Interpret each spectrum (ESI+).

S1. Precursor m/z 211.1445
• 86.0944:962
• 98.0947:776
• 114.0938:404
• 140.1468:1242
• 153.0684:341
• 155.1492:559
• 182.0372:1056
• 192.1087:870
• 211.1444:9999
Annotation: C11H19N2O2+; most likely C11H18N2O2 as [M+H]+. No structure assigned. Eluted at 5.7 min.

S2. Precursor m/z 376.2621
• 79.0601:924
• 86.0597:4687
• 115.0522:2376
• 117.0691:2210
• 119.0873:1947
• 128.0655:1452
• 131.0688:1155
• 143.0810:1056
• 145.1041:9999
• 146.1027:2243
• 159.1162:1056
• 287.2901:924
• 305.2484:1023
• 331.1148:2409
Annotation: The ion is C26H34NO+. This scan alone may not settle the call. Much of the strong signal is not assigned to this ion. Eluted at 5.7 min.

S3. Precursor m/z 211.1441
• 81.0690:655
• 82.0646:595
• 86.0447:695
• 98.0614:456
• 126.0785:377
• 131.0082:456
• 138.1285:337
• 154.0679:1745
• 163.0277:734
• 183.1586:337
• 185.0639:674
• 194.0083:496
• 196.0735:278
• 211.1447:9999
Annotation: Ion formula probably C11H19N2O2+. Eluted at 5.8 min.

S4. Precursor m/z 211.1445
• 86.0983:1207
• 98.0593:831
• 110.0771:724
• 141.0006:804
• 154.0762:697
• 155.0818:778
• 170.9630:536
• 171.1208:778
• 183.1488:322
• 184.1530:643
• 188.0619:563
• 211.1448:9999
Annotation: The ion is C11H19N2O2+. This scan alone may not settle the call. Eluted at 5.8 min.

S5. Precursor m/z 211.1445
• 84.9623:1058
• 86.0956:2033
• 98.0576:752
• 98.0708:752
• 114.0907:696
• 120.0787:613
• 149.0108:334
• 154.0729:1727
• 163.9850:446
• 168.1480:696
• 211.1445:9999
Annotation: Ion formula probably C11H19N2O2+. Eluted at 5.9 min.

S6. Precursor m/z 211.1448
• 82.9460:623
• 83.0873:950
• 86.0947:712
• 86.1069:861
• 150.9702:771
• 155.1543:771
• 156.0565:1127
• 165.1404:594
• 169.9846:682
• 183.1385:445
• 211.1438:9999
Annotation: The ion is C11H19N2O2+. This scan alone may not settle the call. Eluted at 5.9 min.

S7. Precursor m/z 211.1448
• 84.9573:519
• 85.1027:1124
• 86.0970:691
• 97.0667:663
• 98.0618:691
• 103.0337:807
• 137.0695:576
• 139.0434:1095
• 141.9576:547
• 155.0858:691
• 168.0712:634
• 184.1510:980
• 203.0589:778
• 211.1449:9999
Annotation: The ion is C11H19N2O2+. This scan alone may not settle the call. Eluted at 5.9 min.

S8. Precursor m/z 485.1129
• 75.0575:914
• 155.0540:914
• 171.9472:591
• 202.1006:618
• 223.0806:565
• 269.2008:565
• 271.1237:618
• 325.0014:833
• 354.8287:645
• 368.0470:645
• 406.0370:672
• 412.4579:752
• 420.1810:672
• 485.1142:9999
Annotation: Ion formula probably C23H21F3N2NaO3S+. Another ion of the same compound would help confirm this. Eluted at 5.9 min.

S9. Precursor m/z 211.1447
• 82.9475:1339
• 86.0973:4685 "C5H12N+ loss of C6H7NO2"
• 98.0596:2323 "C5H8NO+ loss of C6H11NO"
• 141.9863:709
• 149.0552:1102
• 154.0741:1614 "C7H10N2O2+•"
• 155.1545:1142 "C9H19N2+ loss of C2O2"
• 163.0883:1339
• 166.1215:709 "C10H16NO+ loss of CH3NO"
• 166.8668:630
• 176.9407:906
• 183.1495:1063 "C10H19N2O+ loss of CO"
• 211.1440:9999 "C11H19N2O2+ precursor"
Annotation: C11H19N2O2+; most likely C11H18N2O2 as [M+H]+. No structure assigned. Eluted at 5.9 min.
Chance of each structure for C11H18N2O2 [M+H]+: Cyclo(proline-leucine), CC(C)CC1NC(=O)C2CCCN2C1=O (0.22); CCCCC1NC(=O)C2CCCN2C1=O (0.05); other (0.73)

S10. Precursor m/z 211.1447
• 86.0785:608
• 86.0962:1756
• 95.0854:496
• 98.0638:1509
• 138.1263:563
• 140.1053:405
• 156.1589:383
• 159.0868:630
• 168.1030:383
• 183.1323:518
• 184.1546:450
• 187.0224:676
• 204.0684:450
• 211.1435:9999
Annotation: Ion formula probably C11H19N2O2+. Eluted at 6.0 min.

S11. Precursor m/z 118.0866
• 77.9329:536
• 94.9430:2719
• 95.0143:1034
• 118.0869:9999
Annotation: Ion formula probably C5H12NO2+. Eluted at 6.0 min.

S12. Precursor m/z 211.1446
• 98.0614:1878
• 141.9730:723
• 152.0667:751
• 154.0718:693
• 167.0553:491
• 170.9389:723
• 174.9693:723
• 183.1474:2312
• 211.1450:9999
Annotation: The ion is C11H19N2O2+. This scan alone may not settle the call. Eluted at 6.0 min.

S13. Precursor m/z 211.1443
• 86.1012:1372
• 114.0499:975
• 114.0906:1553 "C6H12NO+ loss of C5H7NO"
• 154.0723:3286 "C7H10N2O2+•"
• 167.0228:794
• 183.1262:975
• 183.1545:975
• 194.1114:1083
• 211.1451:9999 "C11H19N2O2+ precursor"
Annotation: C11H19N2O2+; most likely C11H18N2O2 as [M+H]+. No structure assigned. Eluted at 6.0 min.
Chance of each structure for C11H18N2O2 [M+H]+: Cyclo(proline-leucine), CC(C)CC1NC(=O)C2CCCN2C1=O (0.31); other (0.69)

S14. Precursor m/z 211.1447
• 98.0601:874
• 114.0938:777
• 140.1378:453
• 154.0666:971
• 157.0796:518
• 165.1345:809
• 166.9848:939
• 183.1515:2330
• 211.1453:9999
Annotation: C11H19N2O2+; most likely C11H18N2O2 as [M+H]+. No structure assigned. Eluted at 6.1 min.

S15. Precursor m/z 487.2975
• 165.0752:433
• 263.0466:4609
• 264.0520:361
• 281.0564:890
• 319.1098:2925 "C17H20O4P+ loss of C12H24"
• 320.1135:1348
• 375.1735:9564 "C21H28O4P+ loss of C8H16"
• 376.1792:1625
• 376.2256:565
• 393.1785:758
• 431.2332:9999 "C25H36O4P+ loss of C4H8"
• 432.2401:2514 "C25H37O4P+•"
• 433.2465:782
• 485.1209:445
Annotation: Tentatively CC(C)(C)c1cc2c(c(C(C)(C)C)c1)OP(=O)(O)Oc1c(cc(C(C)(C)C)cc1C(C)(C)C)C2 (C29H43O4P, [M+H]+). Class: Organic phosphoric acids and derivatives. Eluted at 6.1 min.
Chance of each structure for C29H43O4P [M+H]+: CC(C)(C)c1cc2c(c(C(C)(C)C)c1)OP(=O)(O)Oc1c(cc(C(C)(C)C)cc1C(C)(C)C)C2 (0.55); COP1(=O)Oc2c(cc(C(C)(C)C)cc2C(C)(C)C)-c2cc(C(C)(C)C)cc(C(C)(C)C)c2O1 (0.03); CC(C)(C)c1cc(C(C)(C)C)c2cc1Cc1cc(c(C(C)(C)C)cc1C(C)(C)C)OP(=O)(O)O2 (0.03); other (0.39)

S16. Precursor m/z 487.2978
• 183.0815:276
• 263.0467:4030
• 281.0573:361
• 300.0736:283
• 319.1104:1916 "C17H20O4P+ loss of C12H24"
• 320.1175:311
• 321.1153:347
• 375.1730:9999 "C21H28O4P+ loss of C8H16"
• 376.1765:1909
• 416.1906:290
• 431.2376:8534
• 432.2375:2773
• 433.2455:311
• 487.3018:1711
Annotation: C29H44O4P+; most likely C29H43O4P as [M+H]+. No structure assigned. This scan alone may not settle the call. Eluted at 6.2 min.
Chance of each structure for C29H43O4P [M+H]+: CC(C)(C)c1cc2c(c(C(C)(C)C)c1)OP(=O)(O)Oc1c(cc(C(C)(C)C)cc1C(C)(C)C)C2 (0.31); C=CC(C)(C)c1ccc(OP(=O)(O)Oc2ccc(C(C)(C)C)cc2C(C)(C)C)c(C(C)(C)C)c1 (0.03); other (0.66)

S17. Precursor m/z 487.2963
• 155.0946:587
• 165.0623:644
• 183.0832:1061
• 263.0457:6249 "C13H12O4P+"
• 264.0533:928
• 280.1734:720
• 319.1089:3371 "C17H20O4P+ loss of C12H24"
• 375.1691:9999 "C21H28O4P+ loss of C8H16"
• 376.1737:2519
• 377.1800:606
• 431.2392:8749
• 432.2306:1761
• 466.0804:663
• 487.2915:3220 "C29H44O4P+ precursor"
Annotation: C29H44O4P+; most likely C29H43O4P as [M+H]+. No structure assigned. This scan alone may not settle the call. Eluted at 6.2 min.
Chance of each structure for C29H43O4P [M+H]+: CC(C)(C)c1cc2c(c(C(C)(C)C)c1)OP(=O)(O)Oc1c(cc(C(C)(C)C)cc1C(C)(C)C)C2 (0.31); C=CC(C)(C)c1ccc(OP(=O)(O)Oc2ccc(C(C)(C)C)cc2C(C)(C)C)c(C(C)(C)C)c1 (0.03); other (0.66)

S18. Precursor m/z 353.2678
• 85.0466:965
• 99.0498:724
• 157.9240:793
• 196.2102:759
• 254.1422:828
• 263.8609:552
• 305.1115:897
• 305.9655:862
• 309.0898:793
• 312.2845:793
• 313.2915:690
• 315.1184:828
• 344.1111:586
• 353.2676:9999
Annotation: Ion formula probably C19H38NaO4+. Another ion of the same compound would help confirm this. Eluted at 6.2 min.

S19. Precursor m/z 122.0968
• 105.0700:9999 "C8H9+ loss of NH3"
• 105.1226:611
• 122.0949:2206 "C8H12N+ precursor"
Annotation: The ion is C8H12N+. Class: Benzene and substituted derivatives. This scan alone may not settle the call. Eluted at 6.3 min.

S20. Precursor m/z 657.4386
• 147.0803:1388 "C10H11O+"
• 149.0580:2417 "C9H9O2+"
• 163.1123:5873 "C11H15O+"
• 219.1761:2763
• 267.1243:7328
• 323.1859:9999 "C18H27O5+"
• 324.1909:3137
• 415.1680:1669
• 433.1854:5649 "C23H29O8+"
• 434.1890:1909
• 471.2376:1655 "C27H35O7+ loss of C12H26O"
• 489.2515:3657
• 490.2512:1535 "C27H38O8+•"
• 527.3013:3271 "C31H43O7+ loss of C8H18O"
Annotation: Tentatively CC(C)(C)c1cc(CCC(=O)OCC(CO)(CO)COC(=O)CCc2cc(C(C)(C)C)c(O)c(C(C)(C)C)c2)cc(C(C)(C)C)c1O (C39H60O8, [M+H]+). Eluted at 6.4 min.
Chance of each structure for C39H60O8 [M+H]+: CC(C)(C)c1cc(CCC(=O)OCC(CO)(CO)COC(=O)CCc2cc(C(C)(C)C)c(O)c(C(C)(C)C)c2)cc(C(C)(C)C)c1O (0.61); CC(C)(C)c1cc(CCC(=O)OCC(C)(COC(=O)CCc2cc(C(C)(C)C)c(O)c(C(C)(C)C)c2)C(O)O)cc(C(C)(C)C)c1O (0.07); other (0.32)

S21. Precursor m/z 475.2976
• 157.0068:475
• 175.0349:475
• 233.0322:404
• 251.0462:4797 "C12H12O4P+"
• 307.0611:545
• 307.1089:1247 "C16H20O4P+ loss of C12H24"
• 308.1201:492
• 363.1718:9999 "C20H28O4P+ loss of C8H16"
• 363.7243:457
• 364.1797:1846 "C20H29O4P+•"
• 419.2352:3515 "C24H36O4P+ loss of C4H8"
• 420.2405:1423
• 421.2416:562
• 422.2430:650
Annotation: Tentatively bis(2,4-ditert-butylphenyl) hydrogen phosphate, CC(C)(C)c1ccc(OP(=O)(O)Oc2ccc(C(C)(C)C)cc2C(C)(C)C)c(C(C)(C)C)c1 (C28H43O4P, [M+H]+). Eluted at 6.5 min.
Chance of each structure for C28H43O4P [M+H]+: bis(2,4-ditert-butylphenyl) hydrogen phosphate, CC(C)(C)c1ccc(OP(=O)(O)Oc2ccc(C(C)(C)C)cc2C(C)(C)C)c(C(C)(C)C)c1 (0.54); bis(3,5-ditert-butylphenyl) hydrogen phosphate, CC(C)(C)c1cc(OP(=O)(O)Oc2cc(C(C)(C)C)cc(C(C)(C)C)c2)cc(C(C)(C)C)c1 (0.04); other (0.42)

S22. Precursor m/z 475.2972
• 91.0530:970 "C7H7+"
• 153.0647:782
• 237.1209:620
• 251.0461:5742 "C12H12O4P+"
• 269.0714:727
• 307.1114:4770
• 319.7124:916
• 340.9137:701
• 363.1700:9999 "C20H28O4P+ loss of C8H16"
• 364.1709:1832
• 365.1603:916
• 413.0341:674
• 419.2345:3693 "C24H36O4P+ loss of C4H8"
• 420.2365:1510
Annotation: C28H44O4P+; most likely C28H43O4P as [M+H]+. No structure assigned. Class: Organic phosphoric acids and derivatives. Eluted at 6.5 min.
Chance of each structure for C28H43O4P [M+H]+: bis(2,4-ditert-butylphenyl) hydrogen phosphate, CC(C)(C)c1ccc(OP(=O)(O)Oc2ccc(C(C)(C)C)cc2C(C)(C)C)c(C(C)(C)C)c1 (0.30); bis(2,6-ditert-butylphenyl) hydrogen phosphate, CC(C)(C)c1cccc(C(C)(C)C)c1OP(=O)(O)Oc1c(C(C)(C)C)cccc1C(C)(C)C (0.07); CC(C)(C)CC(C)(C)c1ccc(OP(=O)(O)Oc2ccc(C(C)(C)CC(C)(C)C)cc2)cc1 (0.04); bis(3,5-ditert-butylphenyl) hydrogen phosphate, CC(C)(C)c1cc(OP(=O)(O)Oc2cc(C(C)(C)C)cc(C(C)(C)C)c2)cc(C(C)(C)C)c1 (0.03); other (0.56)

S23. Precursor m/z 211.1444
• 86.0963:3025 "C5H12N+ loss of C6H7NO2"
• 98.0606:655 "C5H8NO+ loss of C6H11NO"
• 98.0980:880
• 133.9288:790
• 168.1370:384 "C10H18NO+ loss of HNCO"
• 169.0393:474
• 183.1500:361 "C10H19N2O+ loss of CO"
• 192.1402:451
• 199.9533:564
• 211.1431:9999 "C11H19N2O2+ precursor"
Annotation: C11H19N2O2+; most likely C11H18N2O2 as [M+H]+. No structure assigned. Eluted at 6.5 min.

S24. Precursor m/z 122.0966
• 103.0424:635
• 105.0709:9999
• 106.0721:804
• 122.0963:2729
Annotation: Ion formula probably C8H12N+. This scan alone may not settle the call. Eluted at 6.8 min.

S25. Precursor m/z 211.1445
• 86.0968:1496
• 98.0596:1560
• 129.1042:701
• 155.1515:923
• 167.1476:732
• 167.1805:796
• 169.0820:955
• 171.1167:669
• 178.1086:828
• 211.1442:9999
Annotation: C11H19N2O2+; most likely C11H18N2O2 as [M+H]+. No structure assigned. Eluted at 7.0 min.

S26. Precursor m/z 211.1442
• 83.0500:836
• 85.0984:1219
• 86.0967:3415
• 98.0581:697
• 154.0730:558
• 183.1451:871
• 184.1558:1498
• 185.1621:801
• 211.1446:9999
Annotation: C11H19N2O2+; most likely C11H18N2O2 as [M+H]+. No structure assigned. Eluted at 7.0 min.

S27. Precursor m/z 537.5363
• 200.8638:224
• 281.2947:2256 "C18H37N2+"
• 282.2804:9999 "C18H36NO+"
• 282.6861:230
• 283.2821:2312
• 289.1024:230
• 299.3062:4711 "C18H39N2O+"
• 300.3051:565
• 327.3411:211
• 537.5387:3261 "C34H69N2O2+ precursor"
Annotation: Tentatively N-[2-(hexadecanoylamino)ethyl]hexadecanamide, CCCCCCCCCCCCCCCC(=O)NCCNC(=O)CCCCCCCCCCCCCCC or a related isomer (C34H68N2O2, [M+H]+). Class: Fatty Acyls. Eluted at 7.5 min.
Chance of each structure for C34H68N2O2 [M+H]+: N-[2-(hexadecanoylamino)ethyl]hexadecanamide, CCCCCCCCCCCCCCCC(=O)NCCNC(=O)CCCCCCCCCCCCCCC (0.67); other (0.33)

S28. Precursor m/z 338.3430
• 81.0684:809 "C6H9+"
• 83.0847:916 "C6H11+"
• 97.1014:1231 "C7H13+"
• 100.0763:683 "C5H10NO+"
• 111.1184:898
• 128.1101:674
• 156.1396:1428
• 170.1539:683 "C10H20NO+ loss of C12H24"
• 184.1694:620 "C11H22NO+ loss of C11H22"
• 212.2015:952 "C13H26NO+ loss of C9H18"
• 268.2644:934 "C17H34NO+ loss of C5H10"
• 303.3030:1608 "C22H39+ loss of H2O + NH3"
• 321.3170:2345
• 338.3397:9999 "C22H44NO+ precursor"
Annotation: The ion is C22H44NO+. Class: Fatty Acyls. Eluted at 7.7 min.

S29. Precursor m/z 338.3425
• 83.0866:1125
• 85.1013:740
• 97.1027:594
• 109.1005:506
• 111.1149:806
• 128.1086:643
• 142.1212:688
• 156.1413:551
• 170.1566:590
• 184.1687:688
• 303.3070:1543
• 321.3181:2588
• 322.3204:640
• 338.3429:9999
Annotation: Ion formula probably C22H44NO+. This scan alone may not settle the call. Eluted at 7.8 min.

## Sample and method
Study organism: Homo sapiens
Acquired on: maXis
Preparation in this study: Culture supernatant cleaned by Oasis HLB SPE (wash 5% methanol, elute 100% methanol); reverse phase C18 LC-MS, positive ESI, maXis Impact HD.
Medium: reinforced clostridial medium
Setting: anaerobic
Strain: Prevotella buccae D17
Method: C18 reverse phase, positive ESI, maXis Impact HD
Extract: SPE, 100% methanol elution
Material: culture supernatant
Dataset: HMP cultures full set
